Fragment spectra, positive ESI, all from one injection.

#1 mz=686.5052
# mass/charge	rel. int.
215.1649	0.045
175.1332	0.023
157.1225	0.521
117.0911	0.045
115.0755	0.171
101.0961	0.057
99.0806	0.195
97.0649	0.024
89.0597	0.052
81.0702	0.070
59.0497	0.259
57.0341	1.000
Ion C34H72NO12+, likely [M+NH4]+ of C34H68O12; structure open. Estimated probability 0.86. RT = 648 s.
Peak formulas, by exact mass: 57.0341 C3H5O+; 59.0497 C3H7O+; 81.0702 C6H9+; 89.0597 C4H9O2+; 99.0806 C6H11O+; 101.0961 C6H13O+; 115.0755 C6H11O2+; 117.0911 C6H13O2+; 157.1225 C9H17O2+; 215.1649 C12H23O3+

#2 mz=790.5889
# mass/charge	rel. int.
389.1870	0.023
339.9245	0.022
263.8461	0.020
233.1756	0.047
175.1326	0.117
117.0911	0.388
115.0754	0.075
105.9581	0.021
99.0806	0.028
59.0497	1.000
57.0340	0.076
Likely CC(O)COC(C)COC(C)COC(C)COC(C)COC(C)COC(C)COC(C)COC(C)COC(C)COC(C)COC(C)COC(C)CO (C39H80O14, [M+NH4]+). Estimated probability 0.77. RT = 643 s.
Possible structures for C39H80O14 [M+NH4]+ (probability): CC(O)COC(C)COC(C)COC(C)COC(C)COC(C)COC(C)COC(C)COC(C)COC(C)COC(C)COC(C)COC(C)CO 0.77; other 0.23
Peak formulas, by exact mass: 57.0340 C3H5O+; 59.0497 C3H7O+; 115.0754 C6H11O2+; 117.0911 C6H13O2+; 175.1326 C9H19O3+; 233.1756 C12H25O4+

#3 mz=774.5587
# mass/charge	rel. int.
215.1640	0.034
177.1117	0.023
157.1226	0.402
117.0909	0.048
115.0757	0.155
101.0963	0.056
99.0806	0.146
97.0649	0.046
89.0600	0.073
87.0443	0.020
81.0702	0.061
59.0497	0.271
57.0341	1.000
Tentative composition C38H80NO14+. Estimated probability 0.68. RT = 648 s.
Possible structures for C38H76O14 [M+NH4]+ (probability): C=CCOC(C)COC(C)COC(C)COC(C)COC(C)COC(C)COC(C)COC(C)COC(C)COCCOCCOCCOCCO (in silico) 0.10; C=CCOCC(C)OCC(C)OCC(C)OCC(C)OCC(C)OCC(C)OCC(C)OCC(C)OCC(C)OCCOCCOCCOCCO (in silico) 0.04; other 0.86
Peak formulas, by exact mass: 57.0341 C3H5O+; 59.0497 C3H7O+; 81.0702 C6H9+; 89.0600 C4H9O2+; 97.0649 C6H9O+; 99.0806 C6H11O+; 101.0963 C6H13O+; 115.0757 C6H11O2+; 117.0909 C6H13O2+; 157.1226 C9H17O2+

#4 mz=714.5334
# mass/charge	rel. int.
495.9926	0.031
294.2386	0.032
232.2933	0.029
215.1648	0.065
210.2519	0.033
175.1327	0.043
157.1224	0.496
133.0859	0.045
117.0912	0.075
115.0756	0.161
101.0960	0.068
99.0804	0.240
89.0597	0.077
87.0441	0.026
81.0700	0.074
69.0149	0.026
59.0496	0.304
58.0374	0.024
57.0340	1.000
Tentative composition C36H76NO12+. Estimated probability 0.57. RT = 649 s.
Possible structures for C36H72O12 [M+NH4]+ (probability): C=CCOCC(C)OCC(C)OCC(C)OCC(C)OCC(C)OCC(C)OCC(C)OCC(C)OCC(C)OCC(C)OCC(C)O (in silico) 0.14; other 0.86
Peak formulas, by exact mass: 57.0340 C3H5O+; 59.0496 C3H7O+; 81.0700 C6H9+; 89.0597 C4H9O2+; 99.0804 C6H11O+; 101.0960 C6H13O+; 115.0756 C6H11O2+; 117.0912 C6H13O2+; 133.0859 C6H13O3+; 157.1224 C9H17O2+; 175.1327 C9H19O3+; 215.1648 C12H23O3+

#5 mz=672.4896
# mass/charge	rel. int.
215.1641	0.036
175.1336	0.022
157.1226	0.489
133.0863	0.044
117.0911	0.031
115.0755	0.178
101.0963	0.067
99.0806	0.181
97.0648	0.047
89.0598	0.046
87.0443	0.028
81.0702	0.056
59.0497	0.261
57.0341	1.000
Ion C33H70NO12+, likely [M+NH4]+ of C33H66O12; structure open. Estimated probability 0.83. RT = 630 s.
Possible structures for C33H66O12 [M+NH4]+ (probability): CC(O)COC(C)COC(C)COC(C)COC(C)COC(C)COC(C)COC(C)COC(C)COC(C)COCC1CO1 (in silico) 0.05; C=CCOCC(C)OCC(C)OCC(C)OCC(C)OCC(C)OCC(C)OCC(C)OCC(C)OCCOCCOCCO (in silico) 0.05; other 0.90
Peak formulas, by exact mass: 57.0341 C3H5O+; 59.0497 C3H7O+; 81.0702 C6H9+; 89.0598 C4H9O2+; 97.0648 C6H9O+; 99.0806 C6H11O+; 101.0963 C6H13O+; 115.0755 C6H11O2+; 133.0863 C6H13O3+; 157.1226 C9H17O2+

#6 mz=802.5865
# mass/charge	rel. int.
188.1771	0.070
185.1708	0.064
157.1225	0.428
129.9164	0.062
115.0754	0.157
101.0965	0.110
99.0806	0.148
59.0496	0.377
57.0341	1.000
Tentative composition C40H84NO14+. Estimated probability 0.67. RT = 649 s.
Peak formulas, by exact mass: 57.0341 C3H5O+; 59.0496 C3H7O+; 99.0806 C6H11O+; 101.0965 C6H13O+; 115.0754 C6H11O2+; 157.1225 C9H17O2+

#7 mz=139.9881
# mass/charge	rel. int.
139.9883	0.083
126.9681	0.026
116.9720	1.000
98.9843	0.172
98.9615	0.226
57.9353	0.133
Reads as inorganic or metal-containing ion. Estimated probability 0.80. RT = 640 s

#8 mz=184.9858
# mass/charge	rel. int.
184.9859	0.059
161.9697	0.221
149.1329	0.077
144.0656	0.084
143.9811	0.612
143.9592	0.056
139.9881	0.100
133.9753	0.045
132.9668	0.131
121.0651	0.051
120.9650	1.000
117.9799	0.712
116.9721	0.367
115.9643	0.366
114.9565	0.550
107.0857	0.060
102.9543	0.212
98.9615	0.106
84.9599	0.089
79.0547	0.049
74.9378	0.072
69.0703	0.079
Reads as inorganic or metal-containing ion. Estimated probability 0.80. RT = 642 s

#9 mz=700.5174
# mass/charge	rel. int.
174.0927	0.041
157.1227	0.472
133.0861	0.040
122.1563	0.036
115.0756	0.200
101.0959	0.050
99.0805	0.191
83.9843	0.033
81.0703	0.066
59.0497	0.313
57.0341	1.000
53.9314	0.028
Ion C35H74NO12+, likely [M+NH4]+ of C35H70O12; structure open. Estimated probability 0.81. RT = 632 s.
Peak formulas, by exact mass: 57.0341 C3H5O+; 59.0497 C3H7O+; 81.0703 C6H9+; 99.0805 C6H11O+; 101.0959 C6H13O+; 115.0756 C6H11O2+; 133.0861 C6H13O3+; 157.1227 C9H17O2+

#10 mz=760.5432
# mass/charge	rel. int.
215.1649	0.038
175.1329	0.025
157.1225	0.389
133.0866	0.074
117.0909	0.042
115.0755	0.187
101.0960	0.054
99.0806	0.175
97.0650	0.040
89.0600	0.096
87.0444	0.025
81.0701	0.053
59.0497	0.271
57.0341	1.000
Tentative composition C37H78NO14+. Estimated probability 0.70. RT = 631 s.
Peak formulas, by exact mass: 57.0341 C3H5O+; 59.0497 C3H7O+; 81.0701 C6H9+; 89.0600 C4H9O2+; 99.0806 C6H11O+; 101.0960 C6H13O+; 115.0755 C6H11O2+; 117.0909 C6H13O2+; 133.0866 C6H13O3+; 157.1225 C9H17O2+

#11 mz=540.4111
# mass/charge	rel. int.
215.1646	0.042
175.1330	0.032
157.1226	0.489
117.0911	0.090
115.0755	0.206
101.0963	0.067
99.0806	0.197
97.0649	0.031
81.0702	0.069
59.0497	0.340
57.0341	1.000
Ion C27H58NO9+, likely [M+NH4]+ of C27H54O9; structure open. Estimated probability 0.90. RT = 635 s.
Possible structures for C27H54O9 [M+NH4]+ (probability): C=CCOCC(C)OCC(C)OCC(C)OCC(C)OCC(C)OCC(C)OCC(C)OCC(C)O (in silico) 0.19; C=CCOC(C)COC(C)COC(C)COC(C)COC(C)COC(C)COC(C)COC(C)CO (in silico) 0.03; other 0.78
Peak formulas, by exact mass: 57.0341 C3H5O+; 59.0497 C3H7O+; 81.0702 C6H9+; 99.0806 C6H11O+; 101.0963 C6H13O+; 115.0755 C6H11O2+; 117.0911 C6H13O2+; 157.1226 C9H17O2+; 215.1646 C12H23O3+

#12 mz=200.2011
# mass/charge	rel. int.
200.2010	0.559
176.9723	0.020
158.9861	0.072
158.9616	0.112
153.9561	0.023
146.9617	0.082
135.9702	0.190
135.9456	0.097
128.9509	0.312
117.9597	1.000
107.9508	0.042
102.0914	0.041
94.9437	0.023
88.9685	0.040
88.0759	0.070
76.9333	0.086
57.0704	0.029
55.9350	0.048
Tentative composition C12H26NO+. Much of the strong signal is not assigned to this ion. RT = 648 s

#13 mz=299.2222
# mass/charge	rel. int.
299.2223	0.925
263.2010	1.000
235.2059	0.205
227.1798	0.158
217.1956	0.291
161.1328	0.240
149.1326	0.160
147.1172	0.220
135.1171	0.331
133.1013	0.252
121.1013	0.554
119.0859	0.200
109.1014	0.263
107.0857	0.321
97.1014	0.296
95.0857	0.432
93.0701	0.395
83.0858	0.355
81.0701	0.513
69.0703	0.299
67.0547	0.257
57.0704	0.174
Composition C17H31O4+; not identified further. Estimated probability 1.00. RT = 648 s.
Peak formulas, by exact mass: 57.0704 C4H9+; 67.0547 C5H7+; 69.0703 C5H9+; 81.0701 C6H9+; 83.0858 C6H11+; 93.0701 C7H9+; 95.0857 C7H11+; 97.1014 C7H13+; 107.0857 C8H11+; 109.1014 C8H13+; 119.0859 C9H11+; 121.1013 C9H13+; 133.1013 C10H13+; 135.1171 C10H15+; 147.1172 C11H15+; 149.1326 C11H17+; 161.1328 C12H17+; 217.1956 C16H25+ (CH6O4 lost); 227.1798 C17H23+ (H8O4 lost); 235.2059 C16H27O+ (CH2O2 + H2O lost); 263.2010 C17H27O2+ (2 H2O lost); 299.2223 C17H31O4+ precursor

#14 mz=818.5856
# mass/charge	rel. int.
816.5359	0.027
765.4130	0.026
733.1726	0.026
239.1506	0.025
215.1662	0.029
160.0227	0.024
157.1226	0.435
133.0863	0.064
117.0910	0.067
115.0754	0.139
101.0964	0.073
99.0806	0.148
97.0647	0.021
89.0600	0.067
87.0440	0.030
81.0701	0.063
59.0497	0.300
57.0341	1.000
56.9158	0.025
Tentative composition C40H84NO15+. Estimated probability 0.66. RT = 647 s.
Peak formulas, by exact mass: 57.0341 C3H5O+; 59.0497 C3H7O+; 81.0701 C6H9+; 89.0600 C4H9O2+; 99.0806 C6H11O+; 101.0964 C6H13O+; 115.0754 C6H11O2+; 117.0910 C6H13O2+; 133.0863 C6H13O3+; 157.1226 C9H17O2+

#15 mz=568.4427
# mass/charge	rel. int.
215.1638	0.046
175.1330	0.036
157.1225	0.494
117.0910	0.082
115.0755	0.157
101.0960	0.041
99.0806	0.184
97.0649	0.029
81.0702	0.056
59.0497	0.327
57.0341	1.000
Ion C29H62NO9+, likely [M+NH4]+ of C29H58O9; structure open. Class: Organooxygen compounds. Estimated probability 0.88. RT = 635 s.
Peak formulas, by exact mass: 57.0341 C3H5O+; 59.0497 C3H7O+; 81.0702 C6H9+; 99.0806 C6H11O+; 101.0960 C6H13O+; 115.0755 C6H11O2+; 117.0910 C6H13O2+; 157.1225 C9H17O2+; 215.1638 C12H23O3+

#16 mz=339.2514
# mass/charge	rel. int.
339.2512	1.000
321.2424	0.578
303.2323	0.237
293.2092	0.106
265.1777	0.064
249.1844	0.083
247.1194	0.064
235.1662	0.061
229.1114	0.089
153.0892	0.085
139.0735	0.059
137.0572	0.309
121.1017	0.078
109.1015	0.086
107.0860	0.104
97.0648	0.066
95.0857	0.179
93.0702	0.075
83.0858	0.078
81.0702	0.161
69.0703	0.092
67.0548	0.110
Tentative composition C18H36NaO4+. A better scan would help confirm this. Estimated probability 0.67. RT = 641 s.
Possible structures for C18H36O4 [M+Na]+ (probability): 9,10-Dihydroxystearic acid, CCCCCCCCC(O)C(O)CCCCCCCC(=O)O 0.14; other 0.86
Peak formulas, by exact mass: 67.0548 C5H7+; 69.0703 C5H9+; 81.0702 C6H9+; 83.0858 C6H11+; 93.0702 C7H9+; 95.0857 C7H11+; 97.0648 C6H9O+; 107.0860 C8H11+; 109.1015 C8H13+; 121.1017 C9H13+; 137.0572 C6H10NaO2+; 139.0735 C6H12NaO2+; 153.0892 C7H14NaO2+; 265.1777 C14H26NaO3+ (C4H10O lost); 293.2092 C16H30NaO3+ (C2H6O lost); 339.2512 C18H36NaO4+ precursor

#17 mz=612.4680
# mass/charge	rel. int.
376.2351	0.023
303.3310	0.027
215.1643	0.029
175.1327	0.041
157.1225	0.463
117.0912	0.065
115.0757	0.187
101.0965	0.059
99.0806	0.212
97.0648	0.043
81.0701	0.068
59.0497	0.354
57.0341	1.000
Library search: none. Formula candidates: C31H66NO10+ 0.48. By mass alone: 157.1225 C9H17O2+, 117.0912 C6H13O2+, 115.0757 C6H11O2+, 101.0965 C6H13O+, 99.0806 C6H11O+, 81.0701 C6H9+, 59.0497 C3H7O+, 57.0341 C3H5O+. RT = 633 s

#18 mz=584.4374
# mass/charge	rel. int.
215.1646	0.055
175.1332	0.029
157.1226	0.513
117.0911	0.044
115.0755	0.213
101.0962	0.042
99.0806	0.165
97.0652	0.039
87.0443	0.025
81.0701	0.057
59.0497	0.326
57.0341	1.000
Ion C29H62NO10+, likely [M+NH4]+ of C29H58O10; structure open. Class: Organooxygen compounds. Estimated probability 0.87. RT = 632 s.
Possible structures for C29H58O10 [M+NH4]+ (probability): C=COC(C)COC(C)COC(C)COC(C)COC(C)COC(C)COC(C)COC(C)COC(C)CO 0.14; C=COCC(C)OCC(C)OCC(C)OCC(C)OCC(C)OCC(C)OCC(C)OCC(C)OCC(C)O (in silico) 0.03; other 0.83
Peak formulas, by exact mass: 57.0341 C3H5O+; 59.0497 C3H7O+; 81.0701 C6H9+; 99.0806 C6H11O+; 101.0962 C6H13O+; 115.0755 C6H11O2+; 117.0911 C6H13O2+; 157.1226 C9H17O2+; 215.1646 C12H23O3+

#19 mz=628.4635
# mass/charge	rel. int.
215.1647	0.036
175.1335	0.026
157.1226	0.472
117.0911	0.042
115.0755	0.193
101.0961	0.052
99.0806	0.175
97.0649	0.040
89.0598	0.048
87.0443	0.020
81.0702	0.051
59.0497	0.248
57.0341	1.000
Ion C31H66NO11+, likely [M+NH4]+ of C31H62O11; structure open. Estimated probability 0.84. RT = 630 s.
Peak formulas, by exact mass: 57.0341 C3H5O+; 59.0497 C3H7O+; 81.0702 C6H9+; 89.0598 C4H9O2+; 99.0806 C6H11O+; 101.0961 C6H13O+; 115.0755 C6H11O2+; 117.0911 C6H13O2+; 157.1226 C9H17O2+

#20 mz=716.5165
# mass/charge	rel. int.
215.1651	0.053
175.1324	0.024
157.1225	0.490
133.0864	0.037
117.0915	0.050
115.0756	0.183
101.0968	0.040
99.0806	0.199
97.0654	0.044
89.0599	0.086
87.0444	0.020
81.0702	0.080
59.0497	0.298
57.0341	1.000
Tentative composition C35H74NO13+. Estimated probability 0.66. RT = 631 s.
Peak formulas, by exact mass: 57.0341 C3H5O+; 59.0497 C3H7O+; 81.0702 C6H9+; 89.0599 C4H9O2+; 97.0654 C6H9O+; 99.0806 C6H11O+; 115.0756 C6H11O2+; 117.0915 C6H13O2+; 157.1225 C9H17O2+; 215.1651 C12H23O3+

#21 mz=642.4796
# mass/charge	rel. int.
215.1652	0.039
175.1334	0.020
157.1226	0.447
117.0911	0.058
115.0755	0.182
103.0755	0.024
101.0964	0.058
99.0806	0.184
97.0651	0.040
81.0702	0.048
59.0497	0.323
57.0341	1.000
Ion C32H68NO11+, likely [M+NH4]+ of C32H64O11; structure open. Estimated probability 0.82. RT = 650 s.
Possible structures for C32H64O11 [M+NH4]+ (probability): C=COC(C)COC(C)COC(C)COC(C)COC(C)COC(C)COC(C)COC(C)COC(C)COC(C)CO 0.23; C=CCOC(C)COC(C)COC(C)COC(C)COC(C)COC(C)COC(C)COC(C)COC(C)COCCO (in silico) 0.05; C=COCC(C)OCC(C)OCC(C)OCC(C)OCC(C)OCC(C)OCC(C)OCC(C)OCC(C)OCC(C)O (in silico) 0.04; other 0.68
Peak formulas, by exact mass: 57.0341 C3H5O+; 59.0497 C3H7O+; 81.0702 C6H9+; 99.0806 C6H11O+; 101.0964 C6H13O+; 115.0755 C6H11O2+; 117.0911 C6H13O2+; 157.1226 C9H17O2+

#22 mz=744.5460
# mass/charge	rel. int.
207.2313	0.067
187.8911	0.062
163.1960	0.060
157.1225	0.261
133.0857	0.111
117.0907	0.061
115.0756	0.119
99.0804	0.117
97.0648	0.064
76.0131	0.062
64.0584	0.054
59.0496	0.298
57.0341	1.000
Tentative composition C37H78NO13+. Estimated probability 0.66. RT = 633 s.
Peak formulas, by exact mass: 57.0341 C3H5O+; 59.0496 C3H7O+; 97.0648 C6H9O+; 99.0804 C6H11O+; 115.0756 C6H11O2+; 117.0907 C6H13O2+; 133.0857 C6H13O3+; 157.1225 C9H17O2+

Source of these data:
MS platform: Q Exactive
This injection: method: reverse phase C18, positive ESI, Q Exactive; extract: methanol-water 1:1; material: Buns
Data set: Burger ingredients common human diet
Tags: Food, Burger, Human diet, Buns, Pickles, Tomato
